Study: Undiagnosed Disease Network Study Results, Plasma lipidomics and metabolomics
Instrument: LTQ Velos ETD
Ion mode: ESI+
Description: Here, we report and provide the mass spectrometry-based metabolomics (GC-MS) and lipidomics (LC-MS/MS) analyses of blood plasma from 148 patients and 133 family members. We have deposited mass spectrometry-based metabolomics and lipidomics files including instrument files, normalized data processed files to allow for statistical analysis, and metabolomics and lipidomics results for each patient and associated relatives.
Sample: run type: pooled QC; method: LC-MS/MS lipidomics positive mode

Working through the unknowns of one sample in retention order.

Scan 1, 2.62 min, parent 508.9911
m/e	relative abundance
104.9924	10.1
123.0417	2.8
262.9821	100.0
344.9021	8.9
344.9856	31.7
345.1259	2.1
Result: Reads as inorganic or metal-containing ion.

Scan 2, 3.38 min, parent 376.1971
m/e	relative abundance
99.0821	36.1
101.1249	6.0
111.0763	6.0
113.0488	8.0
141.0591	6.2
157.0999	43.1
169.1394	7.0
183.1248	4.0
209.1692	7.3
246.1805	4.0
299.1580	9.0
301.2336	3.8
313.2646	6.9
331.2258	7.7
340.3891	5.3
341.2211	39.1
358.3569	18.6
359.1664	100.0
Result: Ion formula C17H30NO8+; adduct and structure open. A better scan would help confirm this.

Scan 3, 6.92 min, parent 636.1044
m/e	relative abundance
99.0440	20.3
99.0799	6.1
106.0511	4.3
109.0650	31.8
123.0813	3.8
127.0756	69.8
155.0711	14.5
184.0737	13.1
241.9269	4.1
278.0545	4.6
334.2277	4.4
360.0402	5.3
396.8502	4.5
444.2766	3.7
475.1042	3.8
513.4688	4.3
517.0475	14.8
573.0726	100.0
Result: Fragments with one fitting formula: 155.0711 C8H11O3+, 127.0756 C7H11O2+, 109.0650 C7H9O+.

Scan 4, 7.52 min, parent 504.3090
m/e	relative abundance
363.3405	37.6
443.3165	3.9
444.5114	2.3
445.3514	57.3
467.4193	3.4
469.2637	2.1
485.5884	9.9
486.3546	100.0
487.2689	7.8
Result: Ion formula C25H47NO7P+; adduct and structure open. A better scan would help confirm this.

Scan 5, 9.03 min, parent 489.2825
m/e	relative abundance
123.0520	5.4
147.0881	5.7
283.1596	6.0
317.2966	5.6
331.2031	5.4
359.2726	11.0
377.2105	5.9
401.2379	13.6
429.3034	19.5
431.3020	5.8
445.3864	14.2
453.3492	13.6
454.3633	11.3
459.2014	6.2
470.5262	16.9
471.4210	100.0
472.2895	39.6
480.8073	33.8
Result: Best ion formula, uncertain: C26H42NaO7+. A better scan would help confirm this. Much of the strong signal is not assigned to this ion.

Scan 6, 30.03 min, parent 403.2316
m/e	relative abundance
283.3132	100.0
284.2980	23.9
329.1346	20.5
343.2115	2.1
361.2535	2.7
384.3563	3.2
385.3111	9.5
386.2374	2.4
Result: Best ion formula, uncertain: C20H35O8+. A better scan would help confirm this. Much of the strong signal is not assigned to this ion.
